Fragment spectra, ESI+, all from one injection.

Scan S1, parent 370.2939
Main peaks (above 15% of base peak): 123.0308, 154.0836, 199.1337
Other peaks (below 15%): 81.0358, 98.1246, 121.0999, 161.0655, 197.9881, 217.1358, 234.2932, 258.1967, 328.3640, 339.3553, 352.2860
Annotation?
Tentative composition C21H40NO4+. Observed at 17.4 min.

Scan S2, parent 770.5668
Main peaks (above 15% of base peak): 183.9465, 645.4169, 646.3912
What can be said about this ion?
Tentative composition C43H81NO8P+. This scan alone may not settle the call. Some main peaks are unassigned, so the spectrum may be mixed. Observed at 17.8 min.

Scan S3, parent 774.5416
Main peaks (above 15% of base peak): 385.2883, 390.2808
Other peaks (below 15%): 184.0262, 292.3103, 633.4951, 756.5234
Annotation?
Composition C45H77NO7P+; not identified further. This scan alone may not settle the call. Observed at 19.5 min.

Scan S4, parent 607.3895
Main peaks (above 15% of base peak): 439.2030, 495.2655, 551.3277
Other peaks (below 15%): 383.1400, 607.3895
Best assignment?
Likely formula C38H55O4P ([M+H]+, ion C38H56O4P+). Likely class: Organic phosphoric acids and derivatives. Observed at 20.8 min.
Chance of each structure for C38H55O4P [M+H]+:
- CC(C)(C)c1ccc(OP(=O)(Oc2ccc(C(C)(C)C)cc2C(C)(C)C)Oc2ccc(C(C)(C)C)cc2C(C)(C)C)cc1 (in silico) (0.16)
- (2-tert-butylphenyl) bis(2,4-ditert-butylphenyl) phosphate, CC(C)(C)c1ccc(OP(=O)(Oc2ccccc2C(C)(C)C)Oc2ccc(C(C)(C)C)cc2C(C)(C)C)c(C(C)(C)C)c1 (0.04)
- none of these (0.80)
Assigned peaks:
- 607.3895 C38H56O4P+ precursor
- 551.3277 C34H48O4P+ loss of C4H8
- 495.2655 C30H40O4P+
- 439.2030 C26H32O4P+

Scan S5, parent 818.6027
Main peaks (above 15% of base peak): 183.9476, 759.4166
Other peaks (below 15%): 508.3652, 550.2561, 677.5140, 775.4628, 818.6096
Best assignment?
Tentative composition C48H85NO7P+. This scan alone may not settle the call. Some main peaks are unassigned, so the spectrum may be mixed. Observed at 20.9 min.

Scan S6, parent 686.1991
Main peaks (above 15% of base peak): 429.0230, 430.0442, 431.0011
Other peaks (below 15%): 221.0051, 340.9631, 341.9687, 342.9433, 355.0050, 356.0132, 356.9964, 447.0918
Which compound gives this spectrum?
Reads as siloxane background ion. This scan alone may not settle the call. Observed at 21.3 min.

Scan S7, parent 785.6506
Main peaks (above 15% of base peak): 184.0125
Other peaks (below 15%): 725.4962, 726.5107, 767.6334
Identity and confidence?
Tentatively the lipid SM 40:2;O2 (C45H89N2O6P, [M+H]+). Observed at 21.7 min.

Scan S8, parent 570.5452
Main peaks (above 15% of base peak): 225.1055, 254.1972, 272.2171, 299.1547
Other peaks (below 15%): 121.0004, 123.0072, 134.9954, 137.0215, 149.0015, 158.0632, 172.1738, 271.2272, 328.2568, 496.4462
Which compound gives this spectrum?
Tentative composition C35H72NO4+. This scan alone may not settle the call. Some main peaks are unassigned, so the spectrum may be mixed. Observed at 22.4 min.

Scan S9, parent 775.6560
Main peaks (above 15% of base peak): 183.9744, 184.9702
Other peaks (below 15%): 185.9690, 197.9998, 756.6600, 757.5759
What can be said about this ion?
Tentative composition C44H90N2O6P+. What was isolated is the M+2 isotope of that ion. Observed at 22.5 min.

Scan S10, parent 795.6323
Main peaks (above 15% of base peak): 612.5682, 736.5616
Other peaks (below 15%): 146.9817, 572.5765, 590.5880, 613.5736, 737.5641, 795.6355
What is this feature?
Likely formula C44H89N2O6P ([M+Na]+, ion C44H89N2NaO6P+). Likely class: Sphingolipids. Observed at 22.5 min.
Assigned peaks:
- 795.6355 C44H89N2NaO6P+ precursor
- 736.5616 C41H80NNaO6P+ loss of C3H9N
- 146.9817 C2H5NaO4P+

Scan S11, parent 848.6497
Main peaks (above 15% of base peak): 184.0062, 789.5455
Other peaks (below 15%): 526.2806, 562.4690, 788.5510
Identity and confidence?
Tentative composition C50H91NO7P+. This scan alone may not settle the call. Observed at 22.5 min.

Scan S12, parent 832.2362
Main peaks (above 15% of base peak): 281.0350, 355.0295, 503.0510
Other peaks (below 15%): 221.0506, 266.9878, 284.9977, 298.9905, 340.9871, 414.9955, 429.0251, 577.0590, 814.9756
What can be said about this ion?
Reads as siloxane background ion. This scan alone may not settle the call. Observed at 23.2 min.

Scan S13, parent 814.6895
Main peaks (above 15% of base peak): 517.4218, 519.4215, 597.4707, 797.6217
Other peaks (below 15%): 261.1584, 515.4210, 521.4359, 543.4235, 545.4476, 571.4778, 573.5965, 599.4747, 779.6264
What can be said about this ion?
Tentative composition C51H92NO6+. This scan alone may not settle the call. Some main peaks are unassigned, so the spectrum may be mixed. Observed at 25.5 min.

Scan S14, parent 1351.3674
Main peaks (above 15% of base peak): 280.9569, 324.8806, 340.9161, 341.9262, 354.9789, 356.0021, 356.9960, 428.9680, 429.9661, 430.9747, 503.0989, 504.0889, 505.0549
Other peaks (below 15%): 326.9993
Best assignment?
Reads as siloxane background ion. This scan alone may not settle the call. Observed at 26.2 min.

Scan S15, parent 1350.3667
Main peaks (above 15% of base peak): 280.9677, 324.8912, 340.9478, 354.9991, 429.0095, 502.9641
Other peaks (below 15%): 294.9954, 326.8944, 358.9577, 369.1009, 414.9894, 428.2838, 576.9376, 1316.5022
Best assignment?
Reads as siloxane background ion. This scan alone may not settle the call. Observed at 26.2 min.

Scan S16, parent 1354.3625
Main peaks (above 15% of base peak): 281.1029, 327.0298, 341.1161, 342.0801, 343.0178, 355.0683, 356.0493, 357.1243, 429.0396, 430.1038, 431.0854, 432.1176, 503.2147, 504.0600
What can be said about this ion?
Reads as siloxane background ion. This scan alone may not settle the call. Observed at 26.2 min.

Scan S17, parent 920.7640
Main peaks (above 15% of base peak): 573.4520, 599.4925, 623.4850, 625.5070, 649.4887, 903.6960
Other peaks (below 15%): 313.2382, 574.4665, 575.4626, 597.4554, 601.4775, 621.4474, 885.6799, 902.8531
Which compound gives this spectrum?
Tentative composition C59H102NO6+. Observed at 26.4 min.

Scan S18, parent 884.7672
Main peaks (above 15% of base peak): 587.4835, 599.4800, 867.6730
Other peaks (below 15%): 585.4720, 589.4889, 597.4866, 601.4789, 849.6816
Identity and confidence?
Tentative composition C56H102NO6+. This scan alone may not settle the call. Some main peaks are unassigned, so the spectrum may be mixed. Observed at 26.8 min.

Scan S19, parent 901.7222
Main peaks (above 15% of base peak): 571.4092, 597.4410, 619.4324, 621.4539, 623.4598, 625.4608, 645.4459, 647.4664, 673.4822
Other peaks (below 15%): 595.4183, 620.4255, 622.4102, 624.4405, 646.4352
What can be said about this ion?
Tentative composition C57H98NaO6+. Observed at 26.8 min.
Assigned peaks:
- 673.4822 C42H66NaO5+
- 647.4664 C40H64NaO5+
- 645.4459 C40H62NaO5+
- 619.4324 C38H60NaO5+
- 571.4092 C37H56NaO3+

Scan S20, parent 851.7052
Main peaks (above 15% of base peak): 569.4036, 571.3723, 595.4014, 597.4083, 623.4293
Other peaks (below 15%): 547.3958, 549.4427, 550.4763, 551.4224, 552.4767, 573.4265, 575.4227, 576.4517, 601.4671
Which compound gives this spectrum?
Composition C53H96NaO6+; not identified further. This scan alone may not settle the call. Observed at 27.0 min.

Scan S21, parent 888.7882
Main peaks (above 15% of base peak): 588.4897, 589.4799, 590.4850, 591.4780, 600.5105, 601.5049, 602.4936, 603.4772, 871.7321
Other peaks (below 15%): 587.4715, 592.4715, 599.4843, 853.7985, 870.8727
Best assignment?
Tentative composition C56H104NO6+. What was isolated is the M+2 isotope of that ion. Observed at 27.3 min.

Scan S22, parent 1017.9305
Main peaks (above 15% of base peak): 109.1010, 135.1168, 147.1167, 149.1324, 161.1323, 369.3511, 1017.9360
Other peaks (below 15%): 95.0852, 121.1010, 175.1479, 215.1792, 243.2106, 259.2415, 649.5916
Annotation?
Small ions: 161.1323 C12H17+, 149.1324 C11H17+, 147.1167 C11H15+, 135.1168 C10H15+, 121.1010 C9H13+, 109.1010 C8H13+, 95.0852 C7H11+. Observed at 28.1 min.

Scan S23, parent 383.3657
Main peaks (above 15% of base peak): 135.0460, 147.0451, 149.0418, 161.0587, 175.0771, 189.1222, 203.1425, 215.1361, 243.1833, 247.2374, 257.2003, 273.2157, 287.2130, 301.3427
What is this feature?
Composition C28H47+; not identified further. This scan alone may not settle the call. Some main peaks are unassigned, so the spectrum may be mixed. Observed at 28.4 min.

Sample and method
Organism: Homo sapiens
Instrument: LTQ Velos ETD
Study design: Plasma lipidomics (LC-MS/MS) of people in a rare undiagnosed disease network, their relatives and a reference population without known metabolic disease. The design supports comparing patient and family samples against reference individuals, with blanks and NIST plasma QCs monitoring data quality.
Run details: clinical group: undiagnosed disease network participant (proband or relative); method: LC-MS/MS lipidomics positive mode; material: blood plasma
Project: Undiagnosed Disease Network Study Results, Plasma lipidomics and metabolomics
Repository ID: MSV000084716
